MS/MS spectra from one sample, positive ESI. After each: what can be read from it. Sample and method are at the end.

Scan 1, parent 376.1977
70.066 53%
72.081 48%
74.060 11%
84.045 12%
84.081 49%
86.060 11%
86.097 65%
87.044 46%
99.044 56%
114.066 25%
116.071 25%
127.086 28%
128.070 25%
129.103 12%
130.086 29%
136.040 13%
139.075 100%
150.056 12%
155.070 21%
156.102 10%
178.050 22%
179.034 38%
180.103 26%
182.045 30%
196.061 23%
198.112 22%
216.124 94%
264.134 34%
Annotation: Fragments with one fitting formula: 156.102 C8H14NO2+, 129.103 C6H13N2O+, 116.071 C5H10NO2+, 99.044 C5H7O2+, 87.044 C4H7O2+, 86.097 C5H12N+, 86.060 C4H8NO+, 84.081 C5H10N+, 84.045 C4H6NO+, 74.060 C3H8NO+, 72.081 C4H10N+, 70.066 C4H8N+. Formula candidates: C18H26N5O4+ (score 0.24, explains 100%). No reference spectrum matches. RT 1.4 min.

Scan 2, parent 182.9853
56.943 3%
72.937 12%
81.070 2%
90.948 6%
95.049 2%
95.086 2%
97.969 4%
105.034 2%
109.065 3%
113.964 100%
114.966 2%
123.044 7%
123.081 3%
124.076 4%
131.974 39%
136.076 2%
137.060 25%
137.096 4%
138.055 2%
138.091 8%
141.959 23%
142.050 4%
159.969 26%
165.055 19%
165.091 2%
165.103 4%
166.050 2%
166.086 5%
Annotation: Reads as inorganic or metal-containing ion. RT 1.4 min.

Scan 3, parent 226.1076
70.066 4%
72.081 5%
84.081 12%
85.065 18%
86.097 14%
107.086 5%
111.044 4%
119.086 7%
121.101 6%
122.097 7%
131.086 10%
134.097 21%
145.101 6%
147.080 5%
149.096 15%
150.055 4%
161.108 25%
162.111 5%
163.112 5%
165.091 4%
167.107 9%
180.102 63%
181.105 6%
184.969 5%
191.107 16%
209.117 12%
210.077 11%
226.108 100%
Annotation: Likely formula C11H15NO4 ([M+H]+, ion C11H16NO4+). RT 1.5 min.
Peaks: 226.108 C11H16NO4+ (precursor); 210.077 C10H12NO4+ (CH4 lost); 180.102 C10H14NO2+ (CH2O2 lost); 167.107 C10H15O2+ (CHNO2 lost); 165.091 C10H13O2+ (CH3NO2 lost); 150.055 C8H8NO2+ (C3H8O2 lost); 149.096 C10H13O+ (CH3NO3 lost); 147.080 C10H11O+ (CH5NO3 lost); 134.097 C9H12N+ (C2H4O4 lost); 131.086 C10H11+ (CH5NO4 lost); 122.097 C8H12N+ (C3H4O4 lost); 119.086 C9H11+ (C2H5NO4 lost); 111.044 C6H7O2+ (C5H9NO2 lost); 107.086 C8H11+ (C3H5NO4 lost); 86.097 C5H12N+ (C6H4O4 lost); 85.065 C5H9O+ (C6H7NO3 lost); 84.081 C5H10N+ (C6H6O4 lost); 72.081 C4H10N+ (C7H6O4 lost); 70.066 C4H8N+ (C7H8O4 lost)

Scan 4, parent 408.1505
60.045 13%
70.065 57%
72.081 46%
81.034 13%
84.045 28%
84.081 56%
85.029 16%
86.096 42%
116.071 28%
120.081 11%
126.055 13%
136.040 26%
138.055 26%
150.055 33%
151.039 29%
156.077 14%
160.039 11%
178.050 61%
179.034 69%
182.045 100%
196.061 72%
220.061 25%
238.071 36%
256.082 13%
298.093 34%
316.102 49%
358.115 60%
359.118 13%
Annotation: Best ion formula, uncertain: C16H26NO11+. A better scan would help confirm this. RT 1.5 min.
Peaks: 358.115 C15H20NO9+ (CH6O2 lost); 316.102 C13H18NO8+ (C3H8O3 lost); 298.093 C13H16NO7+ (C3H10O4 lost); 256.082 C11H14NO6+ (C5H12O5 lost); 220.061 C11H10NO4+ (C5H16O7 lost); 196.061 C9H10NO4+; 182.045 C8H8NO4+; 179.034 C9H7O4+; 178.050 C9H8NO3+; 160.039 C9H6NO2+; 151.039 C8H7O3+; 150.055 C8H8NO2+; 138.055 C7H8NO2+; 136.040 C7H6NO2+; 126.055 C6H8NO2+; 120.081 C8H10N+; 116.071 C5H10NO2+; 86.096 C5H12N+; 85.029 C4H5O2+; 84.081 C5H10N+; 84.045 C4H6NO+; 81.034 C5H5O+; 72.081 C4H10N+; 70.065 C4H8N+; 60.045 C2H6NO+

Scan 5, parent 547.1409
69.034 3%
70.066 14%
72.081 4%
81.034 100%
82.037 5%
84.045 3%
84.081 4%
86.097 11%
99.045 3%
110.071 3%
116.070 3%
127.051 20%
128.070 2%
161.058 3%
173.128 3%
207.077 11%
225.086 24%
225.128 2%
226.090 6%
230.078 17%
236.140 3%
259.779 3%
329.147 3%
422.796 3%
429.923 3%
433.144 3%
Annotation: [M+H]+ of C20H27N4O12P; best candidate, uncertain: Cc1cn(C2CC(O)C(COP(=O)(O)OC3CC(n4cc(C)c(=O)[nH]c4=O)OC3CO)O2)c(=O)[nH]c1=O. RT 1.4 min.
Peaks: 225.086 C10H13N2O4+; 127.051 C5H7N2O2+; 86.097 C5H12N+; 81.034 C5H5O+; 72.081 C4H10N+; 70.066 C4H8N+

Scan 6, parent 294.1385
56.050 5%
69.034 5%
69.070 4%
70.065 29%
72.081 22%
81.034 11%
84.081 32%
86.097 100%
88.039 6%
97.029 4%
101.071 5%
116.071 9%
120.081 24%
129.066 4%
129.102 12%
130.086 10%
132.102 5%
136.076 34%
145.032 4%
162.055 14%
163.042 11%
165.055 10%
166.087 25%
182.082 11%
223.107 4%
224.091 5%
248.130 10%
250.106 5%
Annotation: Fragments with one fitting formula: 136.076 C8H10NO+, 120.081 C8H10N+, 116.071 C5H10NO2+, 88.039 C3H6NO2+, 86.097 C5H12N+, 84.081 C5H10N+, 81.034 C5H5O+, 72.081 C4H10N+, 70.065 C4H8N+, 69.034 C4H5O+, 56.050 C3H6N+. Formula candidates: C12H24NO5S+ (score 0.12, explains 86%). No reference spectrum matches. RT 1.5 min.

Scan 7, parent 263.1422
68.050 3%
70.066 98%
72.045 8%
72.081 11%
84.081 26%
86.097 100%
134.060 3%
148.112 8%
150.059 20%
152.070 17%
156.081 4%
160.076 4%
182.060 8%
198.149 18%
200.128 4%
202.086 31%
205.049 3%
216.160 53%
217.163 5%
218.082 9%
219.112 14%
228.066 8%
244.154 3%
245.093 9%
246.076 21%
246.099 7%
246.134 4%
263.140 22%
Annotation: [M+H]+ of C11H22N2O3S; probably Leu-met, CSCCC(NC(=O)C(N)CC(C)C)C(=O)O or a near isomer. RT 1.4 min.
Peaks: 263.140 C11H23N2O3S+ (precursor); 216.160 C11H22NO3+ (HNS lost); 198.149 C11H20NO2+ (H3NOS lost); 152.070 C8H10NO2+ (C3H13NOS lost); 150.059 C5H12NO2S+ (C6H11NO lost); 148.112 C10H14N+ (CH9NO3S lost); 86.097 C5H12N+ (C6H11NO3S lost); 84.081 C5H10N+ (C6H13NO3S lost); 72.081 C4H10N+ (C7H13NO3S lost); 72.045 C3H6NO+ (C8H17NO2S lost); 70.066 C4H8N+ (C7H15NO3S lost)
Structure candidates for C11H22N2O3S [M+H]+, most likely first: Leu-met, CSCCC(NC(=O)C(N)CC(C)C)C(=O)O 27%; H-Ile-Met-OH, CCC(C)C(N)C(=O)NC(CCSC)C(=O)O 6%; other 67%

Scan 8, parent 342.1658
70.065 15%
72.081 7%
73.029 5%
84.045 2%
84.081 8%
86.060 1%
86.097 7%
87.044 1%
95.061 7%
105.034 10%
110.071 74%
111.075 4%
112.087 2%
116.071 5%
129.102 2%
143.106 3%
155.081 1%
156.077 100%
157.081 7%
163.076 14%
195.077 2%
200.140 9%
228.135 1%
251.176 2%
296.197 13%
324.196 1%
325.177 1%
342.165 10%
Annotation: Best ion formula, uncertain: C15H24N3O6+. This ion alone may not settle the call. RT 1.4 min.
Peaks: 342.165 C15H24N3O6+ (precursor); 200.140 C9H18N3O2+ (C6H6O4 lost); 163.076 C10H11O2+ (C5H13N3O4 lost); 156.077 C6H10N3O2+ (C9H14O4 lost); 116.071 C5H10NO2+; 110.071 C5H8N3+; 105.034 C7H5O+; 95.061 C5H7N2+; 86.097 C5H12N+; 84.081 C5H10N+; 73.029 C3H5O2+; 72.081 C4H10N+; 70.065 C4H8N+

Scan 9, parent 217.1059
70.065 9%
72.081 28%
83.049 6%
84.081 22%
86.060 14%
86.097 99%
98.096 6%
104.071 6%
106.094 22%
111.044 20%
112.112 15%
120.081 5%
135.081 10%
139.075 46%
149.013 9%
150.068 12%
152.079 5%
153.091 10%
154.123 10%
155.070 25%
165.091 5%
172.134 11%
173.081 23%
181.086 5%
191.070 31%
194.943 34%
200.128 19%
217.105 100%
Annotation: Fragments with one fitting formula: 120.081 C8H10N+, 112.112 C7H14N+, 98.096 C6H12N+, 86.097 C5H12N+, 86.060 C4H8NO+, 84.081 C5H10N+, 83.049 C5H7O+, 72.081 C4H10N+, 70.065 C4H8N+. No formula scored well. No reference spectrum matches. RT 1.4 min.

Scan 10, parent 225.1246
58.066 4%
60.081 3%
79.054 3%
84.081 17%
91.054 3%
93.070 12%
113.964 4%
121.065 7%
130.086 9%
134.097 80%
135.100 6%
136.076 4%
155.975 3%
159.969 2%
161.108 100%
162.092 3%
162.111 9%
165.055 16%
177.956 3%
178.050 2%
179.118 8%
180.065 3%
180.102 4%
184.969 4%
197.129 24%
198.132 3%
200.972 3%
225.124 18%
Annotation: Likely formula C11H16N2O3 ([M+H]+, ion C11H17N2O3+). Class: Carboxylic acids and derivatives. RT 1.4 min.
Peaks: 225.124 C11H17N2O3+ (precursor); 197.129 C10H17N2O2+ (CO lost); 179.118 C10H15N2O+ (CH2O2 lost); 165.055 C9H9O3+ (C2H8N2 lost); 161.108 C10H13N2+ (CH2O2 + H2O lost); 136.076 C8H10NO+ (C3H7NO2 lost); 134.097 C9H12N+ (C2H5NO3 lost); 130.086 C6H12NO2+ (C5H5NO lost); 121.065 C8H9O+ (C3H8N2O2 lost); 93.070 C7H9+ (C4H8N2O3 lost); 84.081 C5H10N+ (C6H7NO3 lost)
Structure candidates for C11H16N2O3 [M+H]+, most likely first: 2-amino-6-(2-formylpyrrol-1-yl)hexanoic acid, NC(CCCCn1cccc1C=O)C(=O)O 20%; O=CNC(CCCCn1cccc1)C(=O)O (in silico) 5%; other 75%

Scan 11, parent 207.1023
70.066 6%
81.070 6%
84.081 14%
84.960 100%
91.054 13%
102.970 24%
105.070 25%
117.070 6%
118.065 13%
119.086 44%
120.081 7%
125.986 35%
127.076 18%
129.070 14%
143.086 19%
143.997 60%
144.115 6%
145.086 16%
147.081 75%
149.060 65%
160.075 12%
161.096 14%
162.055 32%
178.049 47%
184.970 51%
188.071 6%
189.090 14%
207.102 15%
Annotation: Neutral losses: CH2O2 to 161.096, C2H4O2 to 147.081, CH2O2 + H2O to 143.086. Fragments with one fitting formula: 143.086 C11H11+, 129.070 C10H9+, 119.086 C9H11+, 117.070 C9H9+, 105.070 C8H9+, 91.054 C7H7+, 84.081 C5H10N+, 81.070 C6H9+, 70.066 C4H8N+. No formula scored well. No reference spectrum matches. RT 1.4 min.

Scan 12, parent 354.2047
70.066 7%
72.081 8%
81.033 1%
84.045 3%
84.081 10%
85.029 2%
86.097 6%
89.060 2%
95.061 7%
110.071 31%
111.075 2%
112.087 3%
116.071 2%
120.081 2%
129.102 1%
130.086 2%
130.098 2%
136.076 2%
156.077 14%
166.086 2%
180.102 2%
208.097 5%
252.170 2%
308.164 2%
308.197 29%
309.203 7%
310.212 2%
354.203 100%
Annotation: Likely formula C17H27N3O5 ([M+H]+, ion C17H28N3O5+). RT 1.5 min.
Peaks: 354.203 C17H28N3O5+ (precursor); 310.212 C16H28N3O3+ (CO2 lost); 308.197 C16H26N3O3+ (CH2O2 lost); 252.170 C13H22N3O2+ (C4H6O3 lost); 208.097 C11H14NO3+ (C6H14N2O2 lost); 180.102 C10H14NO2+ (C7H14N2O3 lost); 166.086 C9H12NO2+ (C8H16N2O3 lost); 156.077 C6H10N3O2+ (C11H18O3 lost); 136.076 C8H10NO+; 130.098 C5H12N3O+; 130.086 C6H12NO2+; 129.102 C6H13N2O+; 120.081 C8H10N+; 116.071 C5H10NO2+; 112.087 C5H10N3+; 110.071 C5H8N3+; 95.061 C5H7N2+; 86.097 C5H12N+; 85.029 C4H5O2+; 84.081 C5H10N+; 84.045 C4H6NO+; 81.033 C5H5O+; 72.081 C4H10N+; 70.066 C4H8N+

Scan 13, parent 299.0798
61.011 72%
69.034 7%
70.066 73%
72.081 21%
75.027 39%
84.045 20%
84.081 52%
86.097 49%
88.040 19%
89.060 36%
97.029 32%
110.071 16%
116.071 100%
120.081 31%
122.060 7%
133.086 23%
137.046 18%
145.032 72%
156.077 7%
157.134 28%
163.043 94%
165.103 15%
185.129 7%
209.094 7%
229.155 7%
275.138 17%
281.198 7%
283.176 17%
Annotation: [M+H]+ of C11H14N4O4S; best candidate, uncertain: 5'-Methylthioinosine, CSCC1OC(n2cnc3c(=O)[nH]cnc32)C(O)C1O. Class: 5'-deoxyribonucleosides. RT 1.5 min.
Peaks: 165.103 C9H13N2O+ (C2H2N2O3S lost); 163.043 C6H11O3S+ (C5H4N4O lost); 156.077 C6H10N3O2+ (C5H5NO2S lost); 145.032 C6H9O2S+ (C5H6N4O2 lost); 137.046 C5H5N4O+ (C6H10O3S lost); 122.060 C7H8NO+ (C4H7N3O3S lost); 120.081 C8H10N+ (C3H5N3O4S lost); 116.071 C5H10NO2+ (C6H5N3O2S lost); 110.071 C5H8N3+ (C6H7NO4S lost); 97.029 C5H5O2+; 89.060 C4H9O2+; 88.040 C3H6NO2+; 86.097 C5H12N+; 84.081 C5H10N+; 84.045 C4H6NO+; 75.027 C3H7S+; 72.081 C4H10N+; 70.066 C4H8N+; 69.034 C4H5O+; 61.011 C2H5S+
Structure candidates for C11H14N4O4S [M+H]+, most likely first: 5'-Methylthioinosine, CSCC1OC(n2cnc3c(=O)[nH]cnc32)C(O)C1O 67%; CSC1OC(Cn2cnc3c(=O)[nH]cnc32)C(O)C1O 6%; other 27%

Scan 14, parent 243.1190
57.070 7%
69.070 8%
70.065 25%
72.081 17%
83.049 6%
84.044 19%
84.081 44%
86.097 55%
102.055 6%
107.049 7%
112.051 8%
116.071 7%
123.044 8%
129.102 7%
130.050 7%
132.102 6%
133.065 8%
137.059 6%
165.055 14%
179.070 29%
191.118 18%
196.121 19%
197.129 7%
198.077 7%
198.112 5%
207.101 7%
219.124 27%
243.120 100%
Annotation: Fragments with one fitting formula: 112.051 C4H6N3O+, 69.070 C5H9+, 57.070 C4H9+. No formula scored well. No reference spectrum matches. RT 1.5 min.

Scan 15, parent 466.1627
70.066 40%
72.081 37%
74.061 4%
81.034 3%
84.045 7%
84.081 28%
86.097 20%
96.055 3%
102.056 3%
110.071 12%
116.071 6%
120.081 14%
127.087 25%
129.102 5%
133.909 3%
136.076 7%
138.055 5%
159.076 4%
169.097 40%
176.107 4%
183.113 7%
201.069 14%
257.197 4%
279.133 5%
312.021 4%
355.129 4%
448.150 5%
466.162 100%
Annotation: Fragments with one fitting formula: 159.076 C6H11N2O3+, 136.076 C8H10NO+, 120.081 C8H10N+, 116.071 C5H10NO2+, 102.056 C4H8NO2+, 96.055 C4H6N3+, 86.097 C5H12N+, 84.081 C5H10N+, 84.045 C4H6NO+, 81.034 C5H5O+, 74.061 C3H8NO+, 72.081 C4H10N+, 70.066 C4H8N+. Formula candidates: C24H24N3O7+ (score 0.10, explains 97%). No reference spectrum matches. RT 1.5 min.

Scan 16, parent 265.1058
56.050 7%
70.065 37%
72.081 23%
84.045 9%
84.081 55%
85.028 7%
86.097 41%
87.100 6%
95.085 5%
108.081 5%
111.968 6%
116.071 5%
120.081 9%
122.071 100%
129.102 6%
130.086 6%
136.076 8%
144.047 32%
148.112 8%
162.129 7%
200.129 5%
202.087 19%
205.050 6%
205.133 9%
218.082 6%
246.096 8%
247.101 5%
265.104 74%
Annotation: Fragments with one fitting formula: 120.081 C8H10N+, 116.071 C5H10NO2+, 95.085 C7H11+, 86.097 C5H12N+, 85.028 C4H5O2+, 84.081 C5H10N+, 84.045 C4H6NO+, 72.081 C4H10N+, 70.065 C4H8N+, 56.050 C3H6N+. No formula scored well. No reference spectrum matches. RT 1.4 min.

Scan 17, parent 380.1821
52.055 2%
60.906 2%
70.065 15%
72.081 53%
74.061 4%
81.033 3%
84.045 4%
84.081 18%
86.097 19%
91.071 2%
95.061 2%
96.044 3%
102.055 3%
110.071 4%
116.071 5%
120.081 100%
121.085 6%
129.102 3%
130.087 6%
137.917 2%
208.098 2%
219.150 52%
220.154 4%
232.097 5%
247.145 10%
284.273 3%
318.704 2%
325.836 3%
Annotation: Tentatively Val-Phe-Asp, CC(C)C(N)C(=O)NC(Cc1ccccc1)C(=O)NC(CC(=O)O)C(=O)O or a related isomer (C18H25N3O6, [M+H]+). Class: Polypeptides. RT 1.4 min.
Peaks: 247.145 C14H19N2O2+ (C4H7NO4 lost); 232.097 C13H14NO3+ (C5H12N2O3 lost); 219.150 C13H19N2O+ (C5H7NO5 lost); 130.087 C6H12NO2+; 120.081 C8H10N+; 116.071 C5H10NO2+; 110.071 C5H8N3+; 86.097 C5H12N+; 84.081 C5H10N+; 84.045 C4H6NO+; 72.081 C4H10N+; 70.065 C4H8N+
Structure candidates for C18H25N3O6 [M+H]+, most likely first: Val-Phe-Asp, CC(C)C(N)C(=O)NC(Cc1ccccc1)C(=O)NC(CC(=O)O)C(=O)O 62%; other 38%

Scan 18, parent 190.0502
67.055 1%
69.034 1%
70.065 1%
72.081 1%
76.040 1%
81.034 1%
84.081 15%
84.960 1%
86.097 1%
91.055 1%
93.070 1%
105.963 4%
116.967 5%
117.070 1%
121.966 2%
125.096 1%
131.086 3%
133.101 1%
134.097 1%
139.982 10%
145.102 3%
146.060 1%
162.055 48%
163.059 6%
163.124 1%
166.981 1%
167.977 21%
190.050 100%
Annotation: [M+H]+ of C10H7NO3; best candidate, uncertain: Kynurenic acid, O=C(O)c1cc(=O)c2ccccc2[nH]1. RT 1.5 min.

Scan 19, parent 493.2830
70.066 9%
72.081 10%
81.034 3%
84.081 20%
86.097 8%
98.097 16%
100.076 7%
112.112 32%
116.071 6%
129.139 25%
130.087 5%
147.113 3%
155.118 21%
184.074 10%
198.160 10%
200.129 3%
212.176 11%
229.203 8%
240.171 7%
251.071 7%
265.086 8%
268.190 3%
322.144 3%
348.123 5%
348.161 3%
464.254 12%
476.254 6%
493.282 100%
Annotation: Fragments with one fitting formula: 155.118 C8H15N2O+, 130.087 C6H12NO2+, 129.139 C7H17N2+, 116.071 C5H10NO2+, 112.112 C7H14N+, 98.097 C6H12N+, 86.097 C5H12N+, 84.081 C5H10N+, 81.034 C5H5O+, 72.081 C4H10N+, 70.066 C4H8N+. Formula candidates: C28H37N4O4+ (score 0.13, explains 100%). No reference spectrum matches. RT 1.5 min.

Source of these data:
Organism: Mus musculus
Instrument: Q Exactive
Preparation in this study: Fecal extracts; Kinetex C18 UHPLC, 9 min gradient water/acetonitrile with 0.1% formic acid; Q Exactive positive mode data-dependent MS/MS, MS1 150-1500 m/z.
Material: feces
Method: C18 UHPLC, Q Exactive, positive mode
Strain: C57BL/6N
Study: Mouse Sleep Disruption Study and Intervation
Keywords: Sleep Disruption
MassIVE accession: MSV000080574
